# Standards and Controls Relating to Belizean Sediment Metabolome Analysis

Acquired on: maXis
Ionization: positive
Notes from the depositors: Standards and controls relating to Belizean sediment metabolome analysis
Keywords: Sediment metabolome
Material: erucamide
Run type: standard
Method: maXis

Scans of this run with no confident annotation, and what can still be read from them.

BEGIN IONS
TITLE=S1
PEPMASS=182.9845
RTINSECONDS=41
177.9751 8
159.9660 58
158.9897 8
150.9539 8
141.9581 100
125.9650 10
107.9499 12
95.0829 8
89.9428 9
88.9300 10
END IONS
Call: Reads as inorganic or metal-containing ion. Confidence 0.65.

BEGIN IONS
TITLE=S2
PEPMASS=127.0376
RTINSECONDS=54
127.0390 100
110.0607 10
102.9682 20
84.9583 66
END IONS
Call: Reads as inorganic or metal-containing ion. This scan alone may not settle the call. Confidence 0.70.

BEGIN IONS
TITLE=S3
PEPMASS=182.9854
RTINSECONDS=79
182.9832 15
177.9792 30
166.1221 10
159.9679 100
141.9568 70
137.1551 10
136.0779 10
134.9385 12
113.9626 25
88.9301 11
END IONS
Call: Reads as inorganic or metal-containing ion. Confidence 0.80.

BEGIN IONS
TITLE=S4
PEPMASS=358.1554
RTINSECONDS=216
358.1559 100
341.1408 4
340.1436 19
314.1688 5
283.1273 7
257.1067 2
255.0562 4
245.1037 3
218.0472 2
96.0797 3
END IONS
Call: Neutral losses: H2O to 340.1436.

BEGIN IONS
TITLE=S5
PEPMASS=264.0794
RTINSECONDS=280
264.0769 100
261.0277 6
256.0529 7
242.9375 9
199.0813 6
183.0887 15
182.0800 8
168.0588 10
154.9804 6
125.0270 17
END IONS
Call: Tentative composition C12H14N3O2S+. This scan alone may not settle the call.

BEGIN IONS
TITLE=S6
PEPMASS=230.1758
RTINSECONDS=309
213.1482 12
212.1635 100 C12H22NO2+ loss of H2O
202.0033 8
194.9779 6
192.9724 14
166.1569 10 C11H20N+ loss of CH2O2 + H2O
149.1295 8
124.9929 15
103.0497 9
END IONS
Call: The ion is C12H24NO3+. This scan alone may not settle the call. Confidence 0.94.

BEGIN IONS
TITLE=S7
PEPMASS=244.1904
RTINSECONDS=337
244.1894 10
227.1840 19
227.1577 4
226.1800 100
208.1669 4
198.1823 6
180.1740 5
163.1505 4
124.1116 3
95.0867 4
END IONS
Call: The ion is C13H26NO3+. This scan alone may not settle the call.

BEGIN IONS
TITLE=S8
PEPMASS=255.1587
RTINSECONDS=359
255.1582 100 C14H23O4+ (precursor)
232.9943 7
209.1558 7
197.1421 6
195.1362 84 C12H19O2+ loss of C2H4O2
153.0930 14
140.9882 9
139.0755 10
138.0971 11
80.9462 8
END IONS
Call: C14H23O4+; most likely C14H22O4 as [M+H]+. No structure assigned. This scan alone may not settle the call. Confidence 0.85.

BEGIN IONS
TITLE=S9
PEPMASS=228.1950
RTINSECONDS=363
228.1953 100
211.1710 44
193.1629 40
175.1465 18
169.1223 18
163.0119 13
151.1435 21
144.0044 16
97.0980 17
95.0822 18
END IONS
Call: The ion is C13H26NO2+.

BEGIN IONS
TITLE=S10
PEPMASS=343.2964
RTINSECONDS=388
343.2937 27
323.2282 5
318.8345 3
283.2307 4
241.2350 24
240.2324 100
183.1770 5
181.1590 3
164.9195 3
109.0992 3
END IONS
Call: The ion is C19H39N2O3+. This scan alone may not settle the call.

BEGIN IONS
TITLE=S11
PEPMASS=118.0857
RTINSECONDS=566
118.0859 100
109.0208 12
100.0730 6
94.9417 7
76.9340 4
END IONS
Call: The ion is C5H12NO2+.

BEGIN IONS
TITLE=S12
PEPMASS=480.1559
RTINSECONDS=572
372.1065 20
371.0996 28
301.0495 31
300.0611 21
299.0553 38
297.0815 90
227.0450 19 C7H10F3N2OS+
225.0431 24
223.0617 100
167.0593 22 C11H7N2+
END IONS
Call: Tentative composition C23H25F3N3O3S+. This ion alone may not settle the call. Confidence 0.87.

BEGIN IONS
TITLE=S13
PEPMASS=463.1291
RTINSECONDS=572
355.0723 38 C21H14F3S+
328.7622 15
300.0548 48 C15H12N2O3S+•
299.0728 18
297.0808 24
281.0431 23
226.0415 18
225.0437 70
223.0630 100
185.0474 16
END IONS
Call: The ion is C23H22F3N2O3S+. This scan alone may not settle the call. Confidence 0.96.

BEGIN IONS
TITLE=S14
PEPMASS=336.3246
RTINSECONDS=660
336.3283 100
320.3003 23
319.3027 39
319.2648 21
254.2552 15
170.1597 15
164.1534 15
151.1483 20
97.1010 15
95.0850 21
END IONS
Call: Unassigned.

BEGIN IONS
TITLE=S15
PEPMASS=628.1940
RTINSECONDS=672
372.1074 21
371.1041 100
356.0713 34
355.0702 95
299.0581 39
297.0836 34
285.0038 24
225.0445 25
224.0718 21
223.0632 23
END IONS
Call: Reads as siloxane background ion. This scan alone may not settle the call. Confidence 0.93.
